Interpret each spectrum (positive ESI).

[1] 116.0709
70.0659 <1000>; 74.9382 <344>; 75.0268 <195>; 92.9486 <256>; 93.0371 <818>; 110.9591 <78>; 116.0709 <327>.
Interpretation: C5H10NO2+; most likely C5H9NO2 as [M+H]+. No structure assigned. Some main peaks are unassigned, so the spectrum may be mixed. RT 5.1 min.

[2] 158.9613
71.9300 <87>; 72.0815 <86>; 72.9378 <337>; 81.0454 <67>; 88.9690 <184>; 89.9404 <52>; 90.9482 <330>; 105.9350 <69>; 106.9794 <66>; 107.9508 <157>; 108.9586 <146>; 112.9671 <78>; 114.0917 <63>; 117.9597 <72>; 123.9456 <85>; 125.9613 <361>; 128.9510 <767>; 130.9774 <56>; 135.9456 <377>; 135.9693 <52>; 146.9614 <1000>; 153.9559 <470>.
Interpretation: Reads as inorganic or metal-containing ion. (p = 0.80). RT 5.2 min.

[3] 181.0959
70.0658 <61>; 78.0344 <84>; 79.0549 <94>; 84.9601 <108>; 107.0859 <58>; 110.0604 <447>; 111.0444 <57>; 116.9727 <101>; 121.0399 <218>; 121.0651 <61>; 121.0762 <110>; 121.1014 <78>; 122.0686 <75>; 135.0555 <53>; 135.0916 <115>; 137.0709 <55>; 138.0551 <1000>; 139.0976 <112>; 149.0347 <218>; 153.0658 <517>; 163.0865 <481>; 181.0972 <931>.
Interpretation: Mass differences fit H2O to 163.0865, C2H4 to 153.0658, CH2O2 to 135.0916. Small ions: 163.0865 C9H11N2O+, 153.0658 C7H9N2O2+, 139.0976 C6H11N4+, 138.0551 C7H8NO2+, 137.0709 C7H9N2O+, 135.0916 C8H11N2+, 121.0762 C7H9N2+, 121.0651 C8H9O+, 111.0444 C6H7O2+, 110.0604 C6H8NO+, 107.0859 C8H11+, 78.0344 C5H4N+. RT 5.2 min.

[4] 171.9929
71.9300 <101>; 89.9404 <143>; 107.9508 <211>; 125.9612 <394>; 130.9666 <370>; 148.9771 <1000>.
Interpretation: Reads as inorganic or metal-containing ion. (p = 0.80). RT 5.2 min.

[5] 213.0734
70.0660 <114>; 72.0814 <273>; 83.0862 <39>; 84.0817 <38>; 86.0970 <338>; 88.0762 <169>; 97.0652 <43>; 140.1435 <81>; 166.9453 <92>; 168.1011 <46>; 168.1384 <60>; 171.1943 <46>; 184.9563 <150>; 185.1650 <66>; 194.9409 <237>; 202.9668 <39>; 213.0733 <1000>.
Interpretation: Small ions: 97.0652 C6H9O+. RT 5.2 min.

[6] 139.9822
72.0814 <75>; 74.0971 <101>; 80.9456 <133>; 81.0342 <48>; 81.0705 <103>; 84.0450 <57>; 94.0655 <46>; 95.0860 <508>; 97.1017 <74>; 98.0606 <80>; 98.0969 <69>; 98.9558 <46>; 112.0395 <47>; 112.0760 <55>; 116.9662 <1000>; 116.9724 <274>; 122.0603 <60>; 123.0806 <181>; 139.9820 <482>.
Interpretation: Unknown. RT 5.2 min.

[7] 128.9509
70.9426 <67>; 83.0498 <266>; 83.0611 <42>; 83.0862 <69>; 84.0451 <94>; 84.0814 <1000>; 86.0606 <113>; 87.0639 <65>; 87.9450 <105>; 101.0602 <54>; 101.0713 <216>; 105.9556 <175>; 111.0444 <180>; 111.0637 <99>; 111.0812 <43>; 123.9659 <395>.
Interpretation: No annotation. RT 5.2 min.

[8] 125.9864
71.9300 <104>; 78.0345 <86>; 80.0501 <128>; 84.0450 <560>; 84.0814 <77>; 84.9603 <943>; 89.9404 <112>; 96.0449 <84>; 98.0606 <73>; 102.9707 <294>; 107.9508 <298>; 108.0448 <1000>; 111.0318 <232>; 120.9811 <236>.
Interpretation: Likely calcium adduct ion: CaC3H4NO2+. (p = 0.65). RT 5.2 min.

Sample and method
Organism: Streptomyces scabiei
Instrument: Q Exactive
Study design: Streptomyces scabiei 87.22 was grown on three media (modified MYM, YMS and OBA) and extracted with ethyl acetate. Medium-only controls were run alongside cultures to separate strain metabolites from medium background.
Sample metadata: extract: ethyl acetate; strain: 87.22; genotype: wild type; medium: modified YMS agar
Data set: Streptomyces scabiei 87.22 MYMm/YMSm/OBA positive and negative ionization mode
